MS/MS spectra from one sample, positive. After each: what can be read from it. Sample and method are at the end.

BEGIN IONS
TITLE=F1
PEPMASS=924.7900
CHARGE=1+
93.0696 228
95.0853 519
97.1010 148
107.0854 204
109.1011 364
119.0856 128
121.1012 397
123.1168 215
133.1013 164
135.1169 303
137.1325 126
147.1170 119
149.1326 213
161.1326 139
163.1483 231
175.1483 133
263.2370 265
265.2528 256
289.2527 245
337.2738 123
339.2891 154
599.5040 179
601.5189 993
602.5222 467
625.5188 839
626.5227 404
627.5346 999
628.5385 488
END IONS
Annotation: Best ion formula, uncertain: C59H104NO6+. It comes off at 1630 s.

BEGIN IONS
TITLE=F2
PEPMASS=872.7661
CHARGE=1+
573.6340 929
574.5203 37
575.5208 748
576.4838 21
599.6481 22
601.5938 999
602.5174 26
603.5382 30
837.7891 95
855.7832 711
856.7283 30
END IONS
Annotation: Best ion formula, uncertain: C55H102NO6+. It comes off at 1619 s.
Peaks: 573.6340 C41H81+ | 601.5938 C41H77O2+

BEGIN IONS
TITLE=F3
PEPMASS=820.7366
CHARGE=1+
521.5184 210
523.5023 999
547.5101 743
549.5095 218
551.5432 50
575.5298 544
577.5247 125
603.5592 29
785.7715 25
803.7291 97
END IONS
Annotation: Composition C51H98NO6+; not identified further. Class: Glycerolipids. A better scan would help confirm this. It comes off at 1626 s.
Peaks: 547.5101 C36H67O3+ | 575.5298 C37H69NO3+•

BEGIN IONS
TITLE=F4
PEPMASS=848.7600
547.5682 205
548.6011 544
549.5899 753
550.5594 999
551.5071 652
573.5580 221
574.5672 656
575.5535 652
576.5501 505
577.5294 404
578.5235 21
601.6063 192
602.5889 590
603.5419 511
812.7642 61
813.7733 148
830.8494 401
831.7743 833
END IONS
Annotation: Best ion formula, uncertain: C53H100NO6+. The selected precursor is its M+2 isotope peak. It comes off at 1620 s.

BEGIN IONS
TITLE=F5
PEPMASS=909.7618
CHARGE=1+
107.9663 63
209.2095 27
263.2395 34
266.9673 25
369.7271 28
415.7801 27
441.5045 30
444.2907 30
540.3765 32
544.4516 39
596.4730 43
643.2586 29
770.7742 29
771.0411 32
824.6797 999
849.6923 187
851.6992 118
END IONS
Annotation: Best ion formula, uncertain: C57H101N2O6+. This ion alone may not settle the call. It comes off at 1587 s.

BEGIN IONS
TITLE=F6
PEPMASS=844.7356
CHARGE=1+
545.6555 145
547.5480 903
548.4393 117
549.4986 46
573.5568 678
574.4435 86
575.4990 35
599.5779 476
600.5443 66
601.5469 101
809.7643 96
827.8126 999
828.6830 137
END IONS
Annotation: Composition C53H98NO6+; not identified further. A better scan would help confirm this. It comes off at 1591 s.

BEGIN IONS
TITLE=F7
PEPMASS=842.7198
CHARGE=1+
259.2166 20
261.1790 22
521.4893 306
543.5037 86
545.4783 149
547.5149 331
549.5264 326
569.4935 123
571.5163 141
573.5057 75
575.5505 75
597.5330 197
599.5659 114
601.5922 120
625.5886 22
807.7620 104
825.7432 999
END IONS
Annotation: Best ion formula, uncertain: C53H96NO6+. It comes off at 1577 s.

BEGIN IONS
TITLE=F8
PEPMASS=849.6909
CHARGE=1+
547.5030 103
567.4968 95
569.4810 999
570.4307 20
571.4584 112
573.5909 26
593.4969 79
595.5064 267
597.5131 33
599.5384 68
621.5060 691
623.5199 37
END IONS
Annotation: Composition C53H94NaO6+; not identified further. A better scan would help confirm this. It comes off at 1595 s.

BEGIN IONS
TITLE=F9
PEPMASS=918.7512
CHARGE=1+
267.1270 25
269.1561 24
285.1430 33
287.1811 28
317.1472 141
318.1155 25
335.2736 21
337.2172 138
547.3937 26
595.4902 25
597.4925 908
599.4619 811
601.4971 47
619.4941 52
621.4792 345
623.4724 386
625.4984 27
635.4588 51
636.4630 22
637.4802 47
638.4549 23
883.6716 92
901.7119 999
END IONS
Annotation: Composition C59H100NO6+; not identified further. It comes off at 1568 s.

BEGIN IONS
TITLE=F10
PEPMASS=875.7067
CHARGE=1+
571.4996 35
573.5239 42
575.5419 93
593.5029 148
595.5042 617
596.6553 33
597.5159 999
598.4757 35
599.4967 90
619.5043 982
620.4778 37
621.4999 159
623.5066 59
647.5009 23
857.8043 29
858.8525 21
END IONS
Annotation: Composition C55H96NaO6+; not identified further. Class: Glycerolipids. This ion alone may not settle the call. It comes off at 1608 s.
Peaks: 575.5419 C38H71O3+ | 595.5042 C38H68NaO3+ | 619.5043 C40H68NaO3+ | 623.5066 C41H67O4+

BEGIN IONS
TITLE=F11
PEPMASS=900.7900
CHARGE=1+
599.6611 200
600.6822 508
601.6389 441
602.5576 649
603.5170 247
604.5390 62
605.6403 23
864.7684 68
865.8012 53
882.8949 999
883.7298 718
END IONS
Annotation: Composition C57H104NO6+; not identified further. The selected precursor is its M+2 isotope peak. It comes off at 1625 s.

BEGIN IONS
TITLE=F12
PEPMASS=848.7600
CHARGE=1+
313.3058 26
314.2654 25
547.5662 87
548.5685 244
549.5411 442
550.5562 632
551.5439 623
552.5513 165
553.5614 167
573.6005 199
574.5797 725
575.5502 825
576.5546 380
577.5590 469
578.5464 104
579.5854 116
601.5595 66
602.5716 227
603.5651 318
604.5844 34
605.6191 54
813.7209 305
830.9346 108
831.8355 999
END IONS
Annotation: Best ion formula, uncertain: C53H100NO6+. The selected precursor is its M+2 isotope peak. It comes off at 1629 s.

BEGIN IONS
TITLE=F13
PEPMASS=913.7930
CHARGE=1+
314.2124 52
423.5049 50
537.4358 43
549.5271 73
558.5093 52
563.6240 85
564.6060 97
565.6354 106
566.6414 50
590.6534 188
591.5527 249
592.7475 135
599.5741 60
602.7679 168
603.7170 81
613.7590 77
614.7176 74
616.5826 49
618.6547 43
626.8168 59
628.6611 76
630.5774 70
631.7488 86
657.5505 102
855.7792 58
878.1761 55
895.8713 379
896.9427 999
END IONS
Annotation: Best ion formula, uncertain: C57H105N2O6+. This ion alone may not settle the call. It comes off at 1624 s.

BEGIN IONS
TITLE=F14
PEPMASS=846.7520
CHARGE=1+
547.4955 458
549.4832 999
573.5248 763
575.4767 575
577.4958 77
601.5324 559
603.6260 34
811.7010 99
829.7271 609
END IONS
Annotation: Best ion formula, uncertain: C53H100NO6+. It comes off at 1625 s.

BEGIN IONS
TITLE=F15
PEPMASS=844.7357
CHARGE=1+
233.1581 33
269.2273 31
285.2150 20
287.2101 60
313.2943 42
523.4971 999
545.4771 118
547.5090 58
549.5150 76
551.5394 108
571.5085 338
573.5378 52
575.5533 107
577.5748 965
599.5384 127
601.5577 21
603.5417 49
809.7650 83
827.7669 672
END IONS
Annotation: Best ion formula, uncertain: C53H98NO6+. It comes off at 1615 s.

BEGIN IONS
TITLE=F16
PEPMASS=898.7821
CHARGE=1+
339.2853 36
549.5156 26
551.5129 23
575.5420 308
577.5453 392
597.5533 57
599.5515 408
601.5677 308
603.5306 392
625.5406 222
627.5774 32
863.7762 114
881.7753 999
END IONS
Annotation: Composition C57H104NO6+; not identified further. It comes off at 1638 s.

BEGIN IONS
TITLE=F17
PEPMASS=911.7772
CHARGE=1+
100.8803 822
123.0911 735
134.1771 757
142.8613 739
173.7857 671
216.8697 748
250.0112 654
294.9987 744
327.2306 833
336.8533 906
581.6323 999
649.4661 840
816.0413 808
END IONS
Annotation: Best ion formula, uncertain: C57H103N2O6+. This ion alone may not settle the call. It comes off at 1607 s.

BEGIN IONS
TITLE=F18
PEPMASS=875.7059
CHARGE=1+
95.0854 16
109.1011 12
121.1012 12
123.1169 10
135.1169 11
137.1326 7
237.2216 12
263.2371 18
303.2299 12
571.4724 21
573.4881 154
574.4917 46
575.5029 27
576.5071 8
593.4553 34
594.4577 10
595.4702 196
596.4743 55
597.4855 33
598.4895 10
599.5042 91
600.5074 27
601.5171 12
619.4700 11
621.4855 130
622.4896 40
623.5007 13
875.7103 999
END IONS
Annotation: Best ion formula, uncertain: C55H96NaO6+. It comes off at 1597 s.
Peaks: 95.0854 C7H11+ | 109.1011 C8H13+ | 121.1012 C9H13+ | 123.1169 C9H15+ | 135.1169 C10H15+ | 237.2216 C16H29O+ | 263.2371 C18H31O+ | 303.2299 C18H32NaO2+ | 599.5042 C39H67O4+ | 619.4700 C39H64NaO4+ | 875.7103 precursor

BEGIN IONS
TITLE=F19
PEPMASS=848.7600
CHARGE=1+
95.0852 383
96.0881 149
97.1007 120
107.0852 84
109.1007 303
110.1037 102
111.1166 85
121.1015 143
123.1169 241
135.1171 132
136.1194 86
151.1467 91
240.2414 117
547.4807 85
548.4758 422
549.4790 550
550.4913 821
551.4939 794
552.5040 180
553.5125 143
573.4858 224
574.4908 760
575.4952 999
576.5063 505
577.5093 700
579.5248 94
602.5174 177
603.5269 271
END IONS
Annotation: Composition C53H100NO6+; not identified further. The selected precursor is its M+2 isotope peak. It comes off at 1628 s.

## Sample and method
Source: Homo sapiens
Instrument: LTQ Velos ETD
Sample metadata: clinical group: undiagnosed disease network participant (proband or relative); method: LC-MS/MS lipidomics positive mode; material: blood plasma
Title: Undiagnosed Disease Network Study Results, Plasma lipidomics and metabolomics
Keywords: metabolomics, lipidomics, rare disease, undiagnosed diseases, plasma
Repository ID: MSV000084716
